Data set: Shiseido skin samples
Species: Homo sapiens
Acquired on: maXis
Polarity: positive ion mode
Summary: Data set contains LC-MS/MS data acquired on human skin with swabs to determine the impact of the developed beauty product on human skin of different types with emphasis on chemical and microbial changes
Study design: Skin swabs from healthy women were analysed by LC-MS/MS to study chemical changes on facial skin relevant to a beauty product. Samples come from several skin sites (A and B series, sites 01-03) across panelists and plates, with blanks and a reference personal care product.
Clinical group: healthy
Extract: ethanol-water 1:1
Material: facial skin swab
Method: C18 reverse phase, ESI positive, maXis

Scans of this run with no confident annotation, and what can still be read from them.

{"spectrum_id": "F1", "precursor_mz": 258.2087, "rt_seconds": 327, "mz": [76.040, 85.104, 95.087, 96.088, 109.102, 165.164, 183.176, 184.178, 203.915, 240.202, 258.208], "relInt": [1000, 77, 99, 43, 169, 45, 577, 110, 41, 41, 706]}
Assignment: Likely N-Lauroylglycine, CCCCCCCCCCCC(=O)NCC(=O)O or a close isomer (C14H27NO3, [M+H]+). Likely class: Carboxylic acids and derivatives. (p = 0.90).
Possible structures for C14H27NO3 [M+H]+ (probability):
- N-Lauroylglycine, CCCCCCCCCCCC(=O)NCC(=O)O (90%)
- none of these (10%)
Peaks:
- m/z 76.040 C2H6NO2+ (loss of C12H22O)
- m/z 95.087 C7H11+ (loss of C7H17NO3)
- m/z 109.102 C8H13+ (loss of C6H15NO3)
- m/z 165.164 C12H21+ (loss of C2H7NO3)
- m/z 183.176 C12H23O+ (loss of C2H5NO2)
- m/z 258.208 precursor

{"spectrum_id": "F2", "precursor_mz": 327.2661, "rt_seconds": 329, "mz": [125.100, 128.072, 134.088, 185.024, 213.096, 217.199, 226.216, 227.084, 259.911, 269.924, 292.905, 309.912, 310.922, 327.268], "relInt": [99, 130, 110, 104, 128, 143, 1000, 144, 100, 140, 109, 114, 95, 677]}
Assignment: Likely formula C18H34N2O3 ([M+H]+, ion C18H35N2O3+). This scan alone may not settle the call. (p = 0.75).
Peaks:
- m/z 128.072 C6H10NO2+ (loss of C12H25NO)
- m/z 226.216 C14H28NO+ (loss of C4H7NO2)
- m/z 327.268 precursor

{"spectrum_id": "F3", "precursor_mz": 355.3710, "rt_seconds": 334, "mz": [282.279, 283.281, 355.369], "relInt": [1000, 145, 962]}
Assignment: Ion formula probably C22H47N2O+. (p = 0.52).
Possible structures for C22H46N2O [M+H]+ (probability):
- N-[2-(diethylamino)ethyl]hexadecanamide, CCCCCCCCCCCCCCCC(=O)NCCN(CC)CC (10%)
- N-[3-(diethylamino)propyl]pentadecanamide, CCCCCCCCCCCCCCC(=O)NCCCN(CC)CC (3%)
- none of these (87%)
Peaks:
- m/z 282.279 C18H36NO+ (loss of C4H11N)
- m/z 355.369 precursor

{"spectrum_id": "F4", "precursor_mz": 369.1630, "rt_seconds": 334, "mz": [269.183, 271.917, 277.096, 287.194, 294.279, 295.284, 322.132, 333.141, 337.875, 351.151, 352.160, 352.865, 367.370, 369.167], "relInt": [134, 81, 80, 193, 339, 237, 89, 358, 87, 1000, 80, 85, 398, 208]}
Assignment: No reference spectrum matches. Formula: undetermined. Neutral losses: H2O to 351.151, 2 H2O to 333.141.

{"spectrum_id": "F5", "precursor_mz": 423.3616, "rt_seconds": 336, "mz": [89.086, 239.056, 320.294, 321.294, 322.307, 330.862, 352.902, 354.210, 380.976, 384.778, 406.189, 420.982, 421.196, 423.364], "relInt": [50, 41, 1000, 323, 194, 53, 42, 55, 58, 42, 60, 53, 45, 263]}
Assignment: Ion formula probably C25H47N2O3+. This scan alone may not settle the call. (p = 0.71).
Possible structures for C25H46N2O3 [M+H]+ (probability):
- CCCCCC=CCC=CCCCCCCCC(=O)NCCC[N+](C)(C)CC(=O)[O-] (28%)
- none of these (72%)
Peaks:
- m/z 320.294 C21H38NO+ (loss of C4H9NO2)
- m/z 322.307 C21H40NO+ (loss of C4H7NO2)

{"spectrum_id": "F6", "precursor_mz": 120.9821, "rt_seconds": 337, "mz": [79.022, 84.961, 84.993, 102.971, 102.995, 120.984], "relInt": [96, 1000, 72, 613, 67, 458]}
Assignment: Likely calcium adduct ion: CaCH5O4+. This scan alone may not settle the call. (p = 0.78)

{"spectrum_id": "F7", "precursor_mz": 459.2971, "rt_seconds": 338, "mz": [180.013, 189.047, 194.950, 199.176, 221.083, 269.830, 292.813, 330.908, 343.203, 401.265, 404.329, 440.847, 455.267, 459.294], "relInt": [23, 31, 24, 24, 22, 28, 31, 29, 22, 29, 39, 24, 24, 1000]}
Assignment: Ion formula probably C22H44NaO8+. This ion alone may not settle the call.

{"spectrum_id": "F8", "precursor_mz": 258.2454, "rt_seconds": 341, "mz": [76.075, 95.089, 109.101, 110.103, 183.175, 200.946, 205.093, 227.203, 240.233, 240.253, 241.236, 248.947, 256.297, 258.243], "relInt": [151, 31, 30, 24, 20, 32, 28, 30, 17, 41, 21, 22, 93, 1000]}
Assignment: Ion formula probably C15H32NO2+. This scan alone may not settle the call.

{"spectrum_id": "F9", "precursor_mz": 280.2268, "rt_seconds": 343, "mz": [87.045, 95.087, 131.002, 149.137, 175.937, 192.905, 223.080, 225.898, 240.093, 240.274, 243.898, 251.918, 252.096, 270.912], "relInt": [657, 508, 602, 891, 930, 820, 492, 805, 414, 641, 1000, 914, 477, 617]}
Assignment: Ion formula probably C15H31NNaO2+. This ion alone may not settle the call.

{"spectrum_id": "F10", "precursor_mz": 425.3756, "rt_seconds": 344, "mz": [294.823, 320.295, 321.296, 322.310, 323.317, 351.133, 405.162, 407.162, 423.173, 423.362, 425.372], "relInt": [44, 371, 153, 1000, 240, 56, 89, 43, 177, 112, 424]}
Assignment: Ion formula probably C25H49N2O3+. (p = 0.58).
Possible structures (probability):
- CCCCCCCCC=CCCCCCCCC(=O)NCCC[N+](C)(C)CC(=O)[O-] as [M+H]+ (43%)
- CCCCCCCCC=CCCCCCCCC(=O)NCCC[N+](C)(C)CC(=O)O as [M]+ (5%)
- none of these (52%)
Peaks:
- m/z 320.295 C21H38NO+ (loss of C4H11NO2)
- m/z 322.310 C21H40NO+ (loss of C4H9NO2)
- m/z 425.372 precursor

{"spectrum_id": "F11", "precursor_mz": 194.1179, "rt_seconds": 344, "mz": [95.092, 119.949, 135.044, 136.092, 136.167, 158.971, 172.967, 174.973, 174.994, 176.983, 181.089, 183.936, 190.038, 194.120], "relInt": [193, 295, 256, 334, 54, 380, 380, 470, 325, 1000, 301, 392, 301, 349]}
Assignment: Likely inorganic or metal-containing ion. This scan alone may not settle the call. (p = 0.76)

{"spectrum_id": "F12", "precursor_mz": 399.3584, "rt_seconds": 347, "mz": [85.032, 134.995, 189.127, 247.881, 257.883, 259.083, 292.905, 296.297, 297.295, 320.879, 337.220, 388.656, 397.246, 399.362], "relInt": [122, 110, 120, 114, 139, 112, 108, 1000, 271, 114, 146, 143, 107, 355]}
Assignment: Ion formula probably C23H47N2O3+.

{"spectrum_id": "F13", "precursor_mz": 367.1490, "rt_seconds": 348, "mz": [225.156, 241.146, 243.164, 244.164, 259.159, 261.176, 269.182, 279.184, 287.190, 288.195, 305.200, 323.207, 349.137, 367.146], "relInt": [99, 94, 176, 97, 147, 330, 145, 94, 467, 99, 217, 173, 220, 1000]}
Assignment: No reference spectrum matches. Formula: undetermined. Neutral losses: H2O to 349.137, SO3 to 287.190.

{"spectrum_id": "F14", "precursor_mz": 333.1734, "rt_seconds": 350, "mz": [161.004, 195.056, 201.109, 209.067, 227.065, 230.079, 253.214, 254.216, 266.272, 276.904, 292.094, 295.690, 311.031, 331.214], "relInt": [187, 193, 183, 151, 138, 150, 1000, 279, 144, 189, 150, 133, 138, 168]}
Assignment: Ion formula probably C14H30NaO5S+. This scan alone may not settle the call. Some main peaks are unassigned, so the spectrum may be mixed.

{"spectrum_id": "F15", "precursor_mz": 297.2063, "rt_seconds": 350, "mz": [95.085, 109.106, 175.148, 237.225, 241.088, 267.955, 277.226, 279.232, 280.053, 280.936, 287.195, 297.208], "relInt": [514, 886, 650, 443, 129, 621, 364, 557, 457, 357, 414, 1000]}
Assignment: Ion formula probably C15H30NaO4+. This ion alone may not settle the call.
